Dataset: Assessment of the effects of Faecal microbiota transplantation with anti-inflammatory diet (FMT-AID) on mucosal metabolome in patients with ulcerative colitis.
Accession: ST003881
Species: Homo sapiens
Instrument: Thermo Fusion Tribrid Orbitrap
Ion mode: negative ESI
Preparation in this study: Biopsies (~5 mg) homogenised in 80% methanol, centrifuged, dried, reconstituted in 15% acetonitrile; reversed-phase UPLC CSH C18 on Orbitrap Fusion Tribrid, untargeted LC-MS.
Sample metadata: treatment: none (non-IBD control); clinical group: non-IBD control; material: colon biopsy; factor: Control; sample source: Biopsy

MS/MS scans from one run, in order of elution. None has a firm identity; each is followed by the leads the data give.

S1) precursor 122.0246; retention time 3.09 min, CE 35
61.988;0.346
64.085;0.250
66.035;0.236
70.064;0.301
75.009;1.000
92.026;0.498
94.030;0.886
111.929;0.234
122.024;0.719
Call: Losses from the precursor: CO to 94.030. No formula scored well. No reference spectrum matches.

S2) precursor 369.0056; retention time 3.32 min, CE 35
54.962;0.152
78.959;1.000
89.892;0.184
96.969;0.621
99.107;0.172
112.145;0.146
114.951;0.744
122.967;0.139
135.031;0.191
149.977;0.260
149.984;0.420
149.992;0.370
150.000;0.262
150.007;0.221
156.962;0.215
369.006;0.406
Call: Reads as inorganic or metal-containing ion. (p = 0.80)

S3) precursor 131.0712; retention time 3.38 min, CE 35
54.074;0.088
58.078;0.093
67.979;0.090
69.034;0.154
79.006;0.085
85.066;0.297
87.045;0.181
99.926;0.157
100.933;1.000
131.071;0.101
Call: Reads as inorganic or metal-containing ion. (p = 0.80) The spectrum may be mixed.

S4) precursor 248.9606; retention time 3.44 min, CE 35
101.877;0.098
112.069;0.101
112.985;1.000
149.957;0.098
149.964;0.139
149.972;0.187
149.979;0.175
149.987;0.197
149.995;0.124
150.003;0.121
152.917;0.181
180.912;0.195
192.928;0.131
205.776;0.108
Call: Reads as inorganic or metal-containing ion. (p = 0.80)

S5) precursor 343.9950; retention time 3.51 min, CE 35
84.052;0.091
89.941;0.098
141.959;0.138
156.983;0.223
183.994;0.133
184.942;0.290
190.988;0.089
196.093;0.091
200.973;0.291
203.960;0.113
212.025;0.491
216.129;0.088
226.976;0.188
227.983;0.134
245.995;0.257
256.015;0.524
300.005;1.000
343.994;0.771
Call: Reads as inorganic or metal-containing ion. (p = 0.80)

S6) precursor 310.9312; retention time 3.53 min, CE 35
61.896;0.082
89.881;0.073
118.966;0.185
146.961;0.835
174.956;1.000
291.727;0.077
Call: Reads as inorganic or metal-containing ion. (p = 0.80)

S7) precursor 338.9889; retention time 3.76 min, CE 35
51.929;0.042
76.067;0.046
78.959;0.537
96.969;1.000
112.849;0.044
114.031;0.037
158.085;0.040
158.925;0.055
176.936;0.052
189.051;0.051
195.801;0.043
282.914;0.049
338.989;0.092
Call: Likely formula C6H14O12P2 ([M-H]-, ion C6H13O12P2-). A better scan would help confirm this. (p = 0.83).
Assigned peaks: 78.959 O3P-; 96.969 H2O4P-; 338.989 C6H13O12P2- (precursor)
Possible structures for C6H14O12P2 [M-H]- (probability): Fructose 2,6-bisphosphate, O=P(O)(O)OCC1OC(CO)(OP(=O)(O)O)C(O)C1O, p=28%; Fosfructose, O=P(O)(O)OCC1OC(O)(COP(=O)(O)O)C(O)C1O, p=13%; Glucose-1,6-diphosphate, O=P(O)(O)OCC1OC(OP(=O)(O)O)C(O)C(O)C1O, p=10%; 1,6-di-O-phosphono-fructose, O=C(COP(=O)(O)O)C(O)C(O)C(O)COP(=O)(O)O, p=6%; something else, p=43%

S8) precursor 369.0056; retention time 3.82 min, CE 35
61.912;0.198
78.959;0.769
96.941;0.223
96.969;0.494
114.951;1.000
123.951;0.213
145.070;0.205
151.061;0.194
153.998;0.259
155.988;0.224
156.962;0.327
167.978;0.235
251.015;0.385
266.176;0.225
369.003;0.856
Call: Reads as inorganic or metal-containing ion. (p = 0.80)
